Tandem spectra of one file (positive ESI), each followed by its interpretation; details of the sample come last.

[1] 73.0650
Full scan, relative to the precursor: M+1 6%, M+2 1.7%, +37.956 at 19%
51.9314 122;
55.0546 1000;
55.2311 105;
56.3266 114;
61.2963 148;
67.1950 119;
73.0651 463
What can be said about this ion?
C4H9O+; most likely C4H8O as [M+H]+. No structure assigned. A better scan would help confirm this. Confidence 0.90. Elutes at 3.1 min. Energy setting: 35.
Fragment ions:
55.0546: C4H7+ (H2O lost)
73.0651: precursor
Chance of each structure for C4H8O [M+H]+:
Butanone, CCC(C)=O (28%)
2-methylpropanal, CC(C)C=O (12%)
Tetrahydrofuran, C1CCOC1 (6%)
3-Buten-1-ol, C=CCCO (5%)
Cyclobutanol, OC1CCC1 (3%)
none of these (46%)

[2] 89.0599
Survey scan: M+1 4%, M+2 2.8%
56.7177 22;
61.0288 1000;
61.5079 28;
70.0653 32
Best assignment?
[M+H]+ of C4H8O2; a weak lead is Ethyl acetate, CCOC(C)=O or something close to it. Confidence 0.51. Elutes at 3.0 min. Energy setting: 35.
Fragment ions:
61.0288: C2H5O2+ (C2H4 lost)
Chance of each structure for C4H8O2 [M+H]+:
Ethyl acetate, CCOC(C)=O (48%)
none of these (52%)

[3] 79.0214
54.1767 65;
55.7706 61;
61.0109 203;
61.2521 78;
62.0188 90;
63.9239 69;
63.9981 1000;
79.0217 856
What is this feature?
[M+H]+ of C2H6OS: Dimethyl sulfoxide, C[S+](C)[O-]. Confidence 0.90. Elutes at 3.0 min. Energy setting: 35.
Fragment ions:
61.0109: C2H5S+ (H2O lost)
79.0217: precursor
Chance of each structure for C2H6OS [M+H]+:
Dimethyl sulfoxide, C[S+](C)[O-] (90%)
none of these (10%)

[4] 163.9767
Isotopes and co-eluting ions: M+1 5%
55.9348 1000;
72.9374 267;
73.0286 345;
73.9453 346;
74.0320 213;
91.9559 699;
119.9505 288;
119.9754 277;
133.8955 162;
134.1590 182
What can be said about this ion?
Reads as inorganic or metal-containing ion. Confidence 0.80. Elutes at 3.1 min. Energy setting: 35.

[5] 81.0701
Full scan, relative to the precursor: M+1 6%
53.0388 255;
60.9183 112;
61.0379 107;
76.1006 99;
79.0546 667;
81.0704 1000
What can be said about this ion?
Ion formula probably C6H9+. Elutes at 3.0 min. Energy setting: 35.

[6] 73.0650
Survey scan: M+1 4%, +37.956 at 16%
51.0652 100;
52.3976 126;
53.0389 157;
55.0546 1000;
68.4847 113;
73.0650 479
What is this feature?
Ion formula C4H9O+; adduct and structure open. Confidence 1.00. Elutes at 3.0 min. Energy setting: 35.
Fragment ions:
55.0546: C4H7+ (H2O lost)
73.0650: precursor
Chance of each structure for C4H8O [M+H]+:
Butanone, CCC(C)=O (33%)
2-methylpropanal, CC(C)C=O (15%)
Butanal, CCCC=O (7%)
none of these (45%)

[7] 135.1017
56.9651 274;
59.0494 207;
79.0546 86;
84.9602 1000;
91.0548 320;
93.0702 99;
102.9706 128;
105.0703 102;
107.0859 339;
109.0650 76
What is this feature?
Ion formula probably C6H15O3+. Much of the strong signal is not assigned to this ion. The spectrum may be mixed. Elutes at 3.0 min. Energy setting: 35.

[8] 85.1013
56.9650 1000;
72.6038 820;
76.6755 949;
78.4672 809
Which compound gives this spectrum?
Ion formula C6H13+; adduct and structure open. A better scan would help confirm this. Much of the strong signal is not assigned to this ion. The spectrum may be mixed. Elutes at 3.0 min. Energy setting: 35.

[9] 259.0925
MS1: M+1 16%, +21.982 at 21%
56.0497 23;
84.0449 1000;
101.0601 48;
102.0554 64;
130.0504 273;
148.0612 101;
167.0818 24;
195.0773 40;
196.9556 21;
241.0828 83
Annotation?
[M+H-H2O]+ of C10H16N2O7; a weak lead is Glu-glu, NC(CCC(=O)O)C(=O)NC(CCC(=O)O)C(=O)O or something close to it. Likely class: Carboxylic acids and derivatives. Confidence 0.54. Elutes at 3.0 min. Energy setting: 35.
Fragment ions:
84.0449: C4H6NO+ (C6H9NO5 lost)
101.0601: C5H9O2+ (C5H6N2O4 lost)
102.0554: C4H8NO2+ (C6H7NO4 lost)
130.0504: C5H8NO3+ (C5H7NO3 lost)
148.0612: C5H10NO4+ (C5H5NO2 lost)
195.0773: C9H11N2O3+ (CH2O2 + H2O lost)
241.0828: C10H13N2O5+ (H2O lost)
Chance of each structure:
Glu-glu, NC(CCC(=O)O)C(=O)NC(CCC(=O)O)C(=O)O as [M+H-H2O]+ (54%)
PyroGlu-Glu, O=C(O)CCC(NC(=O)C1CCC(=O)N1)C(=O)O as [M+H]+ (17%)
.gamma.-Glutamyl-L-glutamic Acid, NC(CCC(=O)NC(CCC(=O)O)C(=O)O)C(=O)O as [M+H-H2O]+ (8%)
none of these (21%)

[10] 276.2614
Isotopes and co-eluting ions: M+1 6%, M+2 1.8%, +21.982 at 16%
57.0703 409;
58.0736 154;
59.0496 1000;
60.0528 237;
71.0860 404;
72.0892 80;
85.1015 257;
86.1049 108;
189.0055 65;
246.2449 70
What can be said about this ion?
C16H35O3+; most likely C16H34O3 as [M+H]+. No structure assigned. What was isolated is the M+1 isotope of that ion. Confidence 0.92. Elutes at 3.1 min. Energy setting: 35.

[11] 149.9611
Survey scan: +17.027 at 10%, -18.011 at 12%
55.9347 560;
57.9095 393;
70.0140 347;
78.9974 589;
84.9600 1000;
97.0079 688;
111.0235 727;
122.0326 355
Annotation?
Reads as inorganic or metal-containing ion. A better scan would help confirm this. Confidence 0.78. Elutes at 3.1 min. Energy setting: 35.

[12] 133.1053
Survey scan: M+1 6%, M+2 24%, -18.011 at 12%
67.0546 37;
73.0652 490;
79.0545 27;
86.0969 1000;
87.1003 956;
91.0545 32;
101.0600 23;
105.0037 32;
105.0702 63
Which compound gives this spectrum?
C6H14NO2+; most likely C6H13NO2 as [M+H]+. No structure assigned. Likely class: Carboxylic acids and derivatives. What was isolated is the M+1 isotope of that ion. Confidence 0.92. Elutes at 3.1 min. Energy setting: 35.

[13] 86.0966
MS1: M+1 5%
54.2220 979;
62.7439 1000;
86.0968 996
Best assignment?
Ion formula C5H12N+; adduct and structure open. May be an in-source fragment. Elutes at 3.1 min. Energy setting: 35.

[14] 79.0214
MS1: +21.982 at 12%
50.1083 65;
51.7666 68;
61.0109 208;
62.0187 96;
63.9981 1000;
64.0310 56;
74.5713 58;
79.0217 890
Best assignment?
[M+H]+ of C2H6OS: Dimethyl sulfoxide, C[S+](C)[O-]. Confidence 0.90. Elutes at 3.1 min. Energy setting: 35.
Fragment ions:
61.0109: C2H5S+ (H2O lost)
79.0217: precursor
Chance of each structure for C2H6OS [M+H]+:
Dimethyl sulfoxide, C[S+](C)[O-] (90%)
none of these (10%)

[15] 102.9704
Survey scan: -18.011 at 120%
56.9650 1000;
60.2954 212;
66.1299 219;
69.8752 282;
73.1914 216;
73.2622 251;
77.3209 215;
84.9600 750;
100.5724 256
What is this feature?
Reads as inorganic or metal-containing ion. Confidence 0.80. Elutes at 3.1 min. Energy setting: 35.

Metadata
Source: Vibrio cholerae
MS platform: Thermo Fusion Orbitrap
Sample: method: rp pos; strain: N16961 background; material: bacterial cells
Project: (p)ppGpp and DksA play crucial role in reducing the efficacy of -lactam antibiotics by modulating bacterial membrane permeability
